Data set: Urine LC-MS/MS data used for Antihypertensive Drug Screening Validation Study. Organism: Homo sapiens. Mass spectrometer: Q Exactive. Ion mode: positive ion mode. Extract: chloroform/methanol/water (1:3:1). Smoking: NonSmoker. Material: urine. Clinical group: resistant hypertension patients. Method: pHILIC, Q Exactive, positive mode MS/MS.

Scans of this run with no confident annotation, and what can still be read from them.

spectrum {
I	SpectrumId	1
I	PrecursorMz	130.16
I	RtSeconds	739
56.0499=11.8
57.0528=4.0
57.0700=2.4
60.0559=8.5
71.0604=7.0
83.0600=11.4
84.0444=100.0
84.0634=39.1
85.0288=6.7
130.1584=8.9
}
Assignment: Formula: undetermined. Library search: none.

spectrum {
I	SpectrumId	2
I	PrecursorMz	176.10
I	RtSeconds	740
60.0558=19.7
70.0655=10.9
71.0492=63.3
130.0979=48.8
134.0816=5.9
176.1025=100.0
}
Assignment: Formula: undetermined. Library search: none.

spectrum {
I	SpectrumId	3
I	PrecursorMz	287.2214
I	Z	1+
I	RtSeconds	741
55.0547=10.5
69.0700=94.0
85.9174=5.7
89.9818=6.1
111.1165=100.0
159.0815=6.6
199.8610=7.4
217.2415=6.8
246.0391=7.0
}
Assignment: By mass alone: 111.1165 C8H15+, 69.0700 C5H9+, 55.0547 C4H7+. Formula: undetermined. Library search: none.

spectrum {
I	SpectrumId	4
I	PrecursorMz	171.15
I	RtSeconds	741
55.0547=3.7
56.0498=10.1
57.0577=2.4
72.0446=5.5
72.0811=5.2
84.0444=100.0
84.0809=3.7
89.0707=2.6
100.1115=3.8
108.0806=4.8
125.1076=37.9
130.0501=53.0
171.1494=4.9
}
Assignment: By mass alone: 125.1076 C7H13N2+, 84.0444 C4H6NO+, 72.0811 C4H10N+, 72.0446 C3H6NO+, 56.0498 C3H6N+. Formula: undetermined. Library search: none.

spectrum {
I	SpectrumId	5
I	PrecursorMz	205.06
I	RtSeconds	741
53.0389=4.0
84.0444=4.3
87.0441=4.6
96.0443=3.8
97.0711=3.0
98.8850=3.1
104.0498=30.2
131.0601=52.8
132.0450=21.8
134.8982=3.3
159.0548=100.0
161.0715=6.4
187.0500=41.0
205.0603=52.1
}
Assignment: By mass alone: 131.0601 C8H7N2+, 104.0498 C7H6N+. Formula: undetermined. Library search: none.

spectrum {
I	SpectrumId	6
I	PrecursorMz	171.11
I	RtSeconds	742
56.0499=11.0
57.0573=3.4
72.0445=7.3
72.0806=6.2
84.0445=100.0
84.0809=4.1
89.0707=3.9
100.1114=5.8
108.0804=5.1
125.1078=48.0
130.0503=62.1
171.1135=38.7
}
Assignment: By mass alone: 72.0806 C4H10N+. Formula: undetermined. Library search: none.

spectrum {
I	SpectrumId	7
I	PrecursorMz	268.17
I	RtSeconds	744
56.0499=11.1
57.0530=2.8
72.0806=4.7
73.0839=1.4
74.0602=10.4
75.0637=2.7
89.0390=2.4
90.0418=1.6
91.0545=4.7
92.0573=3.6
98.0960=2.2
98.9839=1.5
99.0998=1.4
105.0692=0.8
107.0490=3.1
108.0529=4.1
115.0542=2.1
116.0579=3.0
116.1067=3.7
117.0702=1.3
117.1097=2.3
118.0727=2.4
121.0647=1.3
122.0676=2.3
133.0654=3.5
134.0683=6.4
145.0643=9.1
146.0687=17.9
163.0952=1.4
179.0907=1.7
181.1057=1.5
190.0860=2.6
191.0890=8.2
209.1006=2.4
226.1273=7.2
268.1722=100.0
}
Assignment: By mass alone: 145.0643 C10H9O+, 121.0647 C8H9O+, 117.0702 C9H9+, 116.1067 C6H14NO+, 115.0542 C9H7+, 107.0490 C7H7O+, 98.0960 C6H12N+, 91.0545 C7H7+, 89.0390 C7H5+, 74.0602 C3H8NO+, 72.0806 C4H10N+, 56.0499 C3H6N+. Formula: undetermined. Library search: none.

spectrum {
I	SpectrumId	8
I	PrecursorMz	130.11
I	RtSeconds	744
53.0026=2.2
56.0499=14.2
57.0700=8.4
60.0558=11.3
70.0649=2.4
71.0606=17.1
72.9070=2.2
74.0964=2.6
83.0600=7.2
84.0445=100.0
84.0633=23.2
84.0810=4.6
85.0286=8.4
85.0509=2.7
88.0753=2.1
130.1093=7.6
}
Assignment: By mass alone: 83.0600 C4H7N2+, 71.0606 C3H7N2+, 57.0700 C4H9+, 56.0499 C3H6N+. Formula: undetermined. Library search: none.
